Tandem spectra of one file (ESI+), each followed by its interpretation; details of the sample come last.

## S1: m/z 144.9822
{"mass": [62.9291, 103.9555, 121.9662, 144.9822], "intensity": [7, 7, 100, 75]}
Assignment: Reads as inorganic or metal-containing ion. Confidence 0.80.

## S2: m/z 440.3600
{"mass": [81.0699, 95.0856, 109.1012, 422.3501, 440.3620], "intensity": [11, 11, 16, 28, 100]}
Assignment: Composition C30H47O2+; not identified further. The selected precursor is its M+1 isotope peak. Confidence 0.98.

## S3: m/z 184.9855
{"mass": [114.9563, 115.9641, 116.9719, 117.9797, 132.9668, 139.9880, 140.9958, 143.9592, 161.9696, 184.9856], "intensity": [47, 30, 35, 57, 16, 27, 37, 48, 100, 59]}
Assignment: Reads as inorganic or metal-containing ion. Confidence 0.80.

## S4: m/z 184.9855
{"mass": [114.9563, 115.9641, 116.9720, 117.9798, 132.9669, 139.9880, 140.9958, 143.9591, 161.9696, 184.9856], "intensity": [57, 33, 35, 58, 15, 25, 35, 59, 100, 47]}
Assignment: Reads as inorganic or metal-containing ion. Confidence 0.80.

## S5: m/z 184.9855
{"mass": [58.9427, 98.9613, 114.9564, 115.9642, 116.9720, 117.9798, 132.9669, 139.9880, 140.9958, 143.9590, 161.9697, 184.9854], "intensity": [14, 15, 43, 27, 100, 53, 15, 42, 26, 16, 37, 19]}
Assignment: Reads as inorganic or metal-containing ion. Confidence 0.80.

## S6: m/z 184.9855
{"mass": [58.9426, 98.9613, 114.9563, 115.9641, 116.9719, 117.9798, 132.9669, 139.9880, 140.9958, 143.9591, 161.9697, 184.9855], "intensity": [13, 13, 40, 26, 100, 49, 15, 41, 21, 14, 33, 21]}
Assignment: Reads as inorganic or metal-containing ion. Confidence 0.80.

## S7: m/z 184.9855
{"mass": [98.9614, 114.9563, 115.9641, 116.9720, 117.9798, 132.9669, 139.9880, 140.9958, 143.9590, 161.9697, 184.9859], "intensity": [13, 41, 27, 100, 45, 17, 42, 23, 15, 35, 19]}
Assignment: Reads as inorganic or metal-containing ion. Confidence 0.80.

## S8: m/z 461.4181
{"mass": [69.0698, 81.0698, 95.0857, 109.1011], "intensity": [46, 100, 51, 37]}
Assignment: Ion C30H54NO2+, likely [M+NH4]+ of C30H50O2; structure open. Likely class: Prenol lipids. The selected precursor is its M+1 isotope peak. Confidence 0.89.
